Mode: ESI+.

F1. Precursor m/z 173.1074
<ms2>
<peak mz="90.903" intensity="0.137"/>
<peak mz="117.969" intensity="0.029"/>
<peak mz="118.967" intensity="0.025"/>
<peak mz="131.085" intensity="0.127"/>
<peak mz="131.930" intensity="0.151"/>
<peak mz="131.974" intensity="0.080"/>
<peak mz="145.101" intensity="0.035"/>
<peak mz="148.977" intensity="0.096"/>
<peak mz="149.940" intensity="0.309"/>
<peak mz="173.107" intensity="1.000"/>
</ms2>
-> Likely inorganic or metal-containing ion. This scan alone may not settle the call. (p = 0.78). Eluted at 301 s.

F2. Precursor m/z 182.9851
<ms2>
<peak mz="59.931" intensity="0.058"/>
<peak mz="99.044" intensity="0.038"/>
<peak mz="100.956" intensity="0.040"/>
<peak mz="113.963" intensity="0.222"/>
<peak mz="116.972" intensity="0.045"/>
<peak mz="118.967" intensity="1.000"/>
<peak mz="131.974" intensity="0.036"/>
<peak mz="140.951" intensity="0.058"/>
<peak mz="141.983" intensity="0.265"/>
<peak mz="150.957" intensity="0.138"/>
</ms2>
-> Likely inorganic or metal-containing ion. (p = 0.80). Eluted at 302 s.

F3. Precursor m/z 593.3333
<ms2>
<peak mz="124.076" intensity="0.101" label="C7H10NO+"/>
<peak mz="180.102" intensity="1.000" label="C10H14NO2+"/>
<peak mz="181.106" intensity="0.026"/>
<peak mz="303.170" intensity="0.381" label="C17H23N2O3+"/>
<peak mz="304.173" intensity="0.033"/>
<peak mz="344.171" intensity="0.030"/>
<peak mz="347.161" intensity="0.021"/>
<peak mz="408.727" intensity="0.024"/>
<peak mz="468.249" intensity="0.022"/>
<peak mz="590.660" intensity="0.021"/>
</ms2>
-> Tentatively Urobilinogen, CCC1=C(C)C(Cc2[nH]c(Cc3[nH]c(CC4NC(=O)C(C)=C4CC)c(C)c3CCC(=O)O)c(CCC(=O)O)c2C)NC1=O (C33H44N4O6, [M+H]+). (p = 0.63). Eluted at 304 s.
Chance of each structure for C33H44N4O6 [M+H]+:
  Urobilinogen, CCC1=C(C)C(Cc2[nH]c(Cc3[nH]c(CC4NC(=O)C(C)=C4CC)c(C)c3CCC(=O)O)c(CCC(=O)O)c2C)NC1=O (0.63)
  CCC1=C(C)C(Cc2[nH]c(Cc3[nH]c(CC4NC(=O)C(CC)=C4C)c(C)c3CCC(=O)O)c(CCC(=O)O)c2C)NC1=O (0.06)
  something else (0.31)

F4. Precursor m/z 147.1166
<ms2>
<peak mz="64.928" intensity="0.108"/>
<peak mz="67.055" intensity="0.056" label="C5H7+ (loss of C6H8)"/>
<peak mz="81.070" intensity="0.055" label="C6H9+ (loss of C5H6)"/>
<peak mz="91.054" intensity="0.227" label="C7H7+ (loss of C4H8)"/>
<peak mz="105.070" intensity="0.497" label="C8H9+ (loss of C3H6)"/>
<peak mz="105.954" intensity="0.067"/>
<peak mz="119.085" intensity="0.497" label="C9H11+ (loss of C2H4)"/>
<peak mz="123.964" intensity="0.574"/>
<peak mz="124.015" intensity="0.070"/>
<peak mz="147.117" intensity="1.000" label="precursor"/>
</ms2>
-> Tentative composition C11H15+. (p = 0.89). Eluted at 305 s.

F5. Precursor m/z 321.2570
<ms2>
<peak mz="81.070" intensity="0.053" label="C6H9+"/>
<peak mz="105.070" intensity="0.061" label="C8H9+"/>
<peak mz="145.101" intensity="0.046" label="C11H13+ (loss of C13H20)"/>
<peak mz="159.117" intensity="0.107" label="C12H15+ (loss of C12H18)"/>
<peak mz="173.132" intensity="0.065" label="C13H17+ (loss of C11H16)"/>
<peak mz="211.148" intensity="0.107" label="C16H19+ (loss of C8H14)"/>
<peak mz="225.164" intensity="0.052" label="C17H21+ (loss of C7H12)"/>
<peak mz="251.179" intensity="0.043" label="C19H23+ (loss of C5H10)"/>
<peak mz="265.194" intensity="0.072" label="C20H25+ (loss of C4H8)"/>
<peak mz="321.257" intensity="1.000" label="precursor"/>
</ms2>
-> Ion C24H33+, likely [M+H-2H2O]+ of C24H36O2; structure open. (p = 0.75). Eluted at 305 s.
Chance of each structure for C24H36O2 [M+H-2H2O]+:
  CC12CCC(O)CC1=CC(O)C1C2CCC2(C)C(C3=CCCC3)CCC12 (0.34)
  CC#CC(C)(O)C1CCC2C3CC=C4CC(O)CCC4(C)C3CCC21C (0.06)
  C=CCC1(O)CC2C3CC=C4CC(O)CCC4(C)C3CCC2(C)C1=CC (0.04)
  something else (0.56)

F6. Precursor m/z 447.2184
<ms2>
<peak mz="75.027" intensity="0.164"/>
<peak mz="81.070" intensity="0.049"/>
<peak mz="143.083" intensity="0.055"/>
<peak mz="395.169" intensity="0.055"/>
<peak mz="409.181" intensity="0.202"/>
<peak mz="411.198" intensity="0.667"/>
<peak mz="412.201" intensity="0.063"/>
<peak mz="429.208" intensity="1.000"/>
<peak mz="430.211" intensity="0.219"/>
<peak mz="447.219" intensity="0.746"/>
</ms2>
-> Neutral losses: H2O to 429.208, 2 H2O to 411.198. Eluted at 308 s.

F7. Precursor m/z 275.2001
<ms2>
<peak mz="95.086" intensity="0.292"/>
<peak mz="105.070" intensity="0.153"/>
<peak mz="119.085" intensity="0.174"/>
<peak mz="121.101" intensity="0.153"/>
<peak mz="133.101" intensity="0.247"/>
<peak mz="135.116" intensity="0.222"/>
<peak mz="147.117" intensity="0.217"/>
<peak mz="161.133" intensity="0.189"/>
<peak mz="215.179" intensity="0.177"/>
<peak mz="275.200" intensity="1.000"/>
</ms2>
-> Neutral losses: C2H4O2 to 215.179. Fragments with one fitting formula: 161.133 C12H17+, 147.117 C11H15+, 135.116 C10H15+, 133.101 C10H13+, 121.101 C9H13+, 119.085 C9H11+, 105.070 C8H9+, 95.086 C7H11+. Eluted at 310 s.

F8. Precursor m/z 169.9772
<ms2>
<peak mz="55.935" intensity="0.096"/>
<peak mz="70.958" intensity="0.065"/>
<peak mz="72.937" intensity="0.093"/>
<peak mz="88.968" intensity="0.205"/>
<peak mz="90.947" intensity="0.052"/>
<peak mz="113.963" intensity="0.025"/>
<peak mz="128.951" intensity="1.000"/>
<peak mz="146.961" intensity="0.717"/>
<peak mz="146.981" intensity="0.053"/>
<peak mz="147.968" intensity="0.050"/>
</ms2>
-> Likely inorganic or metal-containing ion. (p = 0.80). Eluted at 313 s.

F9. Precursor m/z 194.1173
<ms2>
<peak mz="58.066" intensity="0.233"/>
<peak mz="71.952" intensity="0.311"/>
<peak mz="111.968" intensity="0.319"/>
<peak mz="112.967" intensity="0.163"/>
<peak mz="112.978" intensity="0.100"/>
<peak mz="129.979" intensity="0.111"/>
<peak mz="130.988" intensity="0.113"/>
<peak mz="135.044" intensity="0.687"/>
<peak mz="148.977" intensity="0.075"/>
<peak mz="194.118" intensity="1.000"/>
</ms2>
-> Ion C11H16NO2+, likely [M]+ of C11H16NO2; structure open. Eluted at 314 s.

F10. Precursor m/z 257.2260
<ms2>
<peak mz="95.085" intensity="0.104" label="C7H11+ (loss of C12H18)"/>
<peak mz="109.101" intensity="0.115" label="C8H13+ (loss of C11H16)"/>
<peak mz="121.102" intensity="0.123" label="C9H13+ (loss of C10H16)"/>
<peak mz="140.068" intensity="0.503"/>
<peak mz="149.133" intensity="0.088" label="C11H17+ (loss of C8H12)"/>
<peak mz="161.133" intensity="0.119" label="C12H17+ (loss of C7H12)"/>
<peak mz="164.023" intensity="0.076"/>
<peak mz="187.148" intensity="0.091" label="C14H19+ (loss of C5H10)"/>
<peak mz="201.164" intensity="0.076" label="C15H21+ (loss of C4H8)"/>
<peak mz="257.226" intensity="1.000" label="precursor"/>
</ms2>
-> Ion formula C19H29+; adduct and structure open. This scan alone may not settle the call. (p = 0.97). Eluted at 319 s.

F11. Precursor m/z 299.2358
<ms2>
<peak mz="81.070" intensity="0.129" label="C6H9+"/>
<peak mz="93.070" intensity="0.082" label="C7H9+"/>
<peak mz="95.085" intensity="0.104" label="C7H11+"/>
<peak mz="105.070" intensity="0.099" label="C8H9+ (loss of C13H22O)"/>
<peak mz="133.101" intensity="0.080" label="C10H13+ (loss of C11H18O)"/>
<peak mz="159.117" intensity="0.107" label="C12H15+ (loss of C9H16O)"/>
<peak mz="185.134" intensity="0.079"/>
<peak mz="197.133" intensity="0.081" label="C15H17+ (loss of C6H14O)"/>
<peak mz="281.226" intensity="0.479" label="C21H29+ (loss of H2O)"/>
<peak mz="299.237" intensity="1.000" label="precursor"/>
</ms2>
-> Tentative composition C21H31O+. (p = 0.74). Eluted at 319 s.

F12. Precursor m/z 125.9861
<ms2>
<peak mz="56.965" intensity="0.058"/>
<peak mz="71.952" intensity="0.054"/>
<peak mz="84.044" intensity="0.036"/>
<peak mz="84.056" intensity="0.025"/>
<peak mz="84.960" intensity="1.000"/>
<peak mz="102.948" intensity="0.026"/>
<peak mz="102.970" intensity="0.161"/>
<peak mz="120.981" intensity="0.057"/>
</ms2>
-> Reads as calcium adduct ion (CaC3H4NO2+). (p = 0.65). Eluted at 320 s.

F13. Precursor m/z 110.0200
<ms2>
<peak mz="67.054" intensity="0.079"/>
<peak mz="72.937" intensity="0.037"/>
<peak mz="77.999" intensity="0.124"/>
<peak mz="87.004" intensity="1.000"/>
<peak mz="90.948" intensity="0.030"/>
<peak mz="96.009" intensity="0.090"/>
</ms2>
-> Reads as magnesium adduct ion (MgC2H4N3O+). This scan alone may not settle the call. (p = 0.90). Eluted at 323 s.

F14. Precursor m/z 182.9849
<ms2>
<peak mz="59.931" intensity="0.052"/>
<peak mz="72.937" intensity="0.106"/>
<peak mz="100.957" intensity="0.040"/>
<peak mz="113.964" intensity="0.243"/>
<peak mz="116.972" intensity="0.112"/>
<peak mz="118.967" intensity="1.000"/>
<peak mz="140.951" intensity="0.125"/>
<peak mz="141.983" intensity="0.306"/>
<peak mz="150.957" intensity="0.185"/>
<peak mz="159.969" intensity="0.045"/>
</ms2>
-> Likely inorganic or metal-containing ion. (p = 0.80). Eluted at 327 s.

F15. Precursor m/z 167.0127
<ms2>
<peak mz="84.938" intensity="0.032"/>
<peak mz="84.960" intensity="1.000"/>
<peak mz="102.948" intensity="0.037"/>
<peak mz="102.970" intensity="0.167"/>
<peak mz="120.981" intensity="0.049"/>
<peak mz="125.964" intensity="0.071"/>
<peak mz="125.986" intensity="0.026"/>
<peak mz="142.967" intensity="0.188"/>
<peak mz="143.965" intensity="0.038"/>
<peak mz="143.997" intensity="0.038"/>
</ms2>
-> Likely inorganic or metal-containing ion. (p = 0.80). Eluted at 328 s.

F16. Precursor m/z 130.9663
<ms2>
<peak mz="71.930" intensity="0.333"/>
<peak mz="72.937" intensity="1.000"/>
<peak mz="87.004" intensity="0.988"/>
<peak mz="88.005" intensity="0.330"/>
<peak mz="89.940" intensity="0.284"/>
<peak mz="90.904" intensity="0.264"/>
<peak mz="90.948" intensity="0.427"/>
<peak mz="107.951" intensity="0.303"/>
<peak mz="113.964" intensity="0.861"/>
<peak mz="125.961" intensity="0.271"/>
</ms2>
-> Likely inorganic or metal-containing ion. (p = 0.80). Eluted at 330 s.

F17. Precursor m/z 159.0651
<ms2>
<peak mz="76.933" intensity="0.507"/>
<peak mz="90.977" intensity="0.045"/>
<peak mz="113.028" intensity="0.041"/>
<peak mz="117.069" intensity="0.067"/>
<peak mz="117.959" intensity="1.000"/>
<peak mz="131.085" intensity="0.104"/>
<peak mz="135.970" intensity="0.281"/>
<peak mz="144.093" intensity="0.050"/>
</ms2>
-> Likely inorganic or metal-containing ion. (p = 0.80). Eluted at 330 s.

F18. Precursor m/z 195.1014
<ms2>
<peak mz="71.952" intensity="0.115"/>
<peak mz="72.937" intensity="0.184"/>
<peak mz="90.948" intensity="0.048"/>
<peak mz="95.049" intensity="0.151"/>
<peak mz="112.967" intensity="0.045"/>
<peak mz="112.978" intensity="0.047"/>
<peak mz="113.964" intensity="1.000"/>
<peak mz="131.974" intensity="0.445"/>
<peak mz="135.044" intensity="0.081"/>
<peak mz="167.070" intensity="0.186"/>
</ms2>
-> Ion C11H15O3+, likely [M+H]+ of C11H14O3; structure open. Some main peaks are unassigned, so the spectrum may be mixed. Eluted at 331 s.

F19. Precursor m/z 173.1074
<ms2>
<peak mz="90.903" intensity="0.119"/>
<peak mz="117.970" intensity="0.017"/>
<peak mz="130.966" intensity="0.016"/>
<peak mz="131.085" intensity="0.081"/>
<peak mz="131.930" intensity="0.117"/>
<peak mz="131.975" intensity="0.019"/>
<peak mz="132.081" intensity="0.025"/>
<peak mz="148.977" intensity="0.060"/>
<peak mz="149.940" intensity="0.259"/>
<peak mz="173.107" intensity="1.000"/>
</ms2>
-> Likely inorganic or metal-containing ion. This scan alone may not settle the call. (p = 0.78). Eluted at 338 s.

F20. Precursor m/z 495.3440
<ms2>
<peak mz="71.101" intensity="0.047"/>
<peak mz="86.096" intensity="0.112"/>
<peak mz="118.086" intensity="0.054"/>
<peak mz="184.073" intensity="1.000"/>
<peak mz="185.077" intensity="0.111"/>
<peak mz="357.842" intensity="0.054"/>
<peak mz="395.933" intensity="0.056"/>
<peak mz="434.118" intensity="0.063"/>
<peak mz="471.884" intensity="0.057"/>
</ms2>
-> Fragments with one fitting formula: 118.086 C5H12NO2+, 86.096 C5H12N+. Eluted at 342 s.

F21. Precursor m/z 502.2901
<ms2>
<peak mz="86.096" intensity="0.186" label="C5H12N+"/>
<peak mz="104.107" intensity="1.000" label="C5H14NO+"/>
<peak mz="129.055" intensity="0.038"/>
<peak mz="146.982" intensity="0.129" label="C2H5NaO4P+"/>
<peak mz="277.217" intensity="0.034"/>
<peak mz="311.229" intensity="0.033"/>
<peak mz="443.216" intensity="0.365" label="C20H37NaO7P+ (loss of C3H9N)"/>
<peak mz="487.570" intensity="0.032"/>
</ms2>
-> Ion C23H46NNaO7P+, likely [M+Na]+ of C23H46NO7P; structure open. (p = 0.98). Eluted at 343 s.

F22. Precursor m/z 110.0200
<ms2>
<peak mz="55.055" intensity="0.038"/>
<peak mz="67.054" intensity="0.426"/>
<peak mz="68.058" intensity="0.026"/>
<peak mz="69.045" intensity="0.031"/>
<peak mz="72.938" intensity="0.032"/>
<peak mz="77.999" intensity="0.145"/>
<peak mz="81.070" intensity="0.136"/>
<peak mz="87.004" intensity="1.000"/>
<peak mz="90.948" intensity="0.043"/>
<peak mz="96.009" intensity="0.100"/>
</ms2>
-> No confident match or formula. Eluted at 344 s.

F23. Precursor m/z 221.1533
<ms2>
<peak mz="81.070" intensity="0.155" label="C6H9+ (loss of C8H12O2)"/>
<peak mz="105.070" intensity="0.176" label="C8H9+ (loss of C6H12O2)"/>
<peak mz="107.085" intensity="0.370" label="C8H11+ (loss of C6H10O2)"/>
<peak mz="119.085" intensity="0.172" label="C9H11+ (loss of C5H10O2)"/>
<peak mz="156.969" intensity="0.186"/>
<peak mz="159.117" intensity="0.155" label="C12H15+ (loss of C2H6O2)"/>
<peak mz="161.132" intensity="1.000" label="C12H17+ (loss of C2H4O2)"/>
<peak mz="175.148" intensity="0.160" label="C13H19+ (loss of CH2O2)"/>
<peak mz="203.143" intensity="0.339" label="C14H19O+ (loss of H2O)"/>
<peak mz="221.152" intensity="0.652" label="precursor"/>
</ms2>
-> Ion C14H21O2+, likely [M+H]+ of C14H20O2; structure open. (p = 0.86). Eluted at 344 s.

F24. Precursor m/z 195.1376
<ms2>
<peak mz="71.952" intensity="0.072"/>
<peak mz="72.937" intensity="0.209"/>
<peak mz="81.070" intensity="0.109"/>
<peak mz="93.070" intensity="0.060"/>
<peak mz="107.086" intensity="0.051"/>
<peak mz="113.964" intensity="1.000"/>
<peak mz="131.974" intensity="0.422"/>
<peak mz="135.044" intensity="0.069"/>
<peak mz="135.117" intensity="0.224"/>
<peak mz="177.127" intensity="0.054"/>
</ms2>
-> Ion C12H19O2+, likely [M+H]+ of C12H18O2; structure open. Some main peaks are unassigned, so the spectrum may be mixed. Eluted at 347 s.

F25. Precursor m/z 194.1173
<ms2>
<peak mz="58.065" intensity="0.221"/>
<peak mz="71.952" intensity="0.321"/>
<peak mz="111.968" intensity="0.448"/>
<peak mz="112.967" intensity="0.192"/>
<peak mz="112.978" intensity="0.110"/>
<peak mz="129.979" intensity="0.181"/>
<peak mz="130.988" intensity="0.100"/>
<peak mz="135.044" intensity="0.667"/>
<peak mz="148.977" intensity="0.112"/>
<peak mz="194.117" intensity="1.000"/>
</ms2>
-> Ion C11H16NO2+, likely [M]+ of C11H16NO2; structure open. Eluted at 349 s.

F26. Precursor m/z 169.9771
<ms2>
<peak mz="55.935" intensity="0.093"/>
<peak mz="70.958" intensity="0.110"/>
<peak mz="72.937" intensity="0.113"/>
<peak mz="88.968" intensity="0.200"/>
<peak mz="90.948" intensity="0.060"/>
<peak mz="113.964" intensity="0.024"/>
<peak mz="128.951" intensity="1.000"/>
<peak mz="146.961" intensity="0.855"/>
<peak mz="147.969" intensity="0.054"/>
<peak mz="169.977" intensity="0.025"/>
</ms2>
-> Likely inorganic or metal-containing ion. (p = 0.80). Eluted at 350 s.

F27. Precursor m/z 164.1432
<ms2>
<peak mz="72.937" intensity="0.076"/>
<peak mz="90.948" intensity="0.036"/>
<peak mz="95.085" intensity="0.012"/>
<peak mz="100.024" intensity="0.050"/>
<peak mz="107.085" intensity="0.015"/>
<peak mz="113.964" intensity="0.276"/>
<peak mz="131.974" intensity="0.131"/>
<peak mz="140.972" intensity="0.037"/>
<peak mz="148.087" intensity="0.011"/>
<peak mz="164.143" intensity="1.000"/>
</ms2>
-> Likely inorganic or metal-containing ion. This scan alone may not settle the call. (p = 0.78). Eluted at 350 s.

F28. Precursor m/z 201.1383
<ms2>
<peak mz="75.931" intensity="0.014"/>
<peak mz="105.070" intensity="0.015" label="C8H9+ (loss of C5H8N2)"/>
<peak mz="107.085" intensity="0.015" label="C8H11+ (loss of C5H6N2)"/>
<peak mz="131.086" intensity="0.028" label="C10H11+ (loss of C3H6N2)"/>
<peak mz="145.101" intensity="0.073" label="C11H13+ (loss of C2H4N2)"/>
<peak mz="159.117" intensity="0.132" label="C12H15+ (loss of CH2N2)"/>
<peak mz="168.845" intensity="0.013"/>
<peak mz="172.100" intensity="0.016" label="C11H12N2+•"/>
<peak mz="173.132" intensity="0.025"/>
<peak mz="201.139" intensity="1.000" label="precursor"/>
</ms2>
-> Ion C13H17N2+, likely [M+H]+ of C13H16N2; structure open. (p = 0.86). Eluted at 351 s.

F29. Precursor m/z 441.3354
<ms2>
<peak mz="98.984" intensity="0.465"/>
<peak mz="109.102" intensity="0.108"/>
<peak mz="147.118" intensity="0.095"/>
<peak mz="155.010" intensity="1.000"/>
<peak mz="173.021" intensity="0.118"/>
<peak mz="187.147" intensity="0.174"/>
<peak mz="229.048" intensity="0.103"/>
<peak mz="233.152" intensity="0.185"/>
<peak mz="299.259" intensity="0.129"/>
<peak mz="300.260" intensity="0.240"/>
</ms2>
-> Ion formula C29H45O3+; adduct and structure open. This scan alone may not settle the call. Some main peaks are unassigned, so the spectrum may be mixed. Eluted at 352 s.

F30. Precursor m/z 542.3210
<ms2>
<peak mz="67.055" intensity="0.061" label="C5H7+"/>
<peak mz="69.070" intensity="0.043" label="C5H9+"/>
<peak mz="81.070" intensity="0.142" label="C6H9+"/>
<peak mz="86.096" intensity="0.356" label="C5H12N+"/>
<peak mz="95.086" intensity="0.048" label="C7H11+"/>
<peak mz="104.107" intensity="0.197" label="C5H14NO+"/>
<peak mz="146.982" intensity="1.000" label="C2H5NaO4P+"/>
<peak mz="337.273" intensity="0.223" label="C21H37O3+"/>
<peak mz="483.246" intensity="0.252" label="C23H41NaO7P+ (loss of C3H9N)"/>
<peak mz="542.321" intensity="0.062" label="precursor"/>
</ms2>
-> Likely the lipid LPC 18:2 (C26H50NO7P, [M+Na]+). (p = 0.83). Eluted at 355 s.

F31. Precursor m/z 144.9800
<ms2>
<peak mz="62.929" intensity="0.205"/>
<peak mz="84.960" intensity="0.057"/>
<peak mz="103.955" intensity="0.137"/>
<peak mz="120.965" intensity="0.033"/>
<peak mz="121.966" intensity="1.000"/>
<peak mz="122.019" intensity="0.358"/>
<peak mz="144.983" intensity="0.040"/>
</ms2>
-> Likely inorganic or metal-containing ion. (p = 0.80). Eluted at 357 s.

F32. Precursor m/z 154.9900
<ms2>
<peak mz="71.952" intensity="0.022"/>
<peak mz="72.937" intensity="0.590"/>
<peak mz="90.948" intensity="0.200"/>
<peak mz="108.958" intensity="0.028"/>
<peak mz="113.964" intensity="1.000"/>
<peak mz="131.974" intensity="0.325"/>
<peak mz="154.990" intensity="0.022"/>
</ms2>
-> Likely inorganic or metal-containing ion. (p = 0.80). Eluted at 359 s.

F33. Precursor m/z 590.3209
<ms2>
<peak mz="67.055" intensity="0.075" label="C5H7+"/>
<peak mz="79.055" intensity="0.080" label="C6H7+"/>
<peak mz="86.096" intensity="0.615" label="C5H12N+"/>
<peak mz="93.070" intensity="0.076" label="C7H9+"/>
<peak mz="104.107" intensity="0.192" label="C5H14NO+"/>
<peak mz="131.086" intensity="0.066" label="C10H11+"/>
<peak mz="146.982" intensity="1.000" label="C2H5NaO4P+"/>
<peak mz="385.274" intensity="0.068" label="C25H37O3+"/>
<peak mz="407.257" intensity="0.208" label="C27H35O3+ (loss of C3H15NNaO4P)"/>
<peak mz="531.248" intensity="0.237" label="C27H41NaO7P+ (loss of C3H9N)"/>
</ms2>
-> Tentatively the lipid LPC 22:6 (C30H50NO7P, [M+Na]+). (p = 0.59). Eluted at 359 s.

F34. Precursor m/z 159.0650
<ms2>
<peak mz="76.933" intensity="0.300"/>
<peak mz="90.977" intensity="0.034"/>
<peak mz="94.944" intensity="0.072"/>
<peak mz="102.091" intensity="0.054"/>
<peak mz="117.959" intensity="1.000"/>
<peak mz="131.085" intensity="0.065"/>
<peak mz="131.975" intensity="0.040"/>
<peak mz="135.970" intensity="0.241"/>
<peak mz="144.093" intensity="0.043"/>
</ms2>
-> Likely inorganic or metal-containing ion. (p = 0.80). Eluted at 360 s.

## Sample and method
Species: Rattus
Instrument: Q Exactive
Preparation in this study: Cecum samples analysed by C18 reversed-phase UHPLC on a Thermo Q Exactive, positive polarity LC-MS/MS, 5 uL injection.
Material: cecum
Method: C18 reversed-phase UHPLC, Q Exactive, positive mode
Study: SEED - Rat Cecum
Keywords: SEED, CMI, rat, cecum
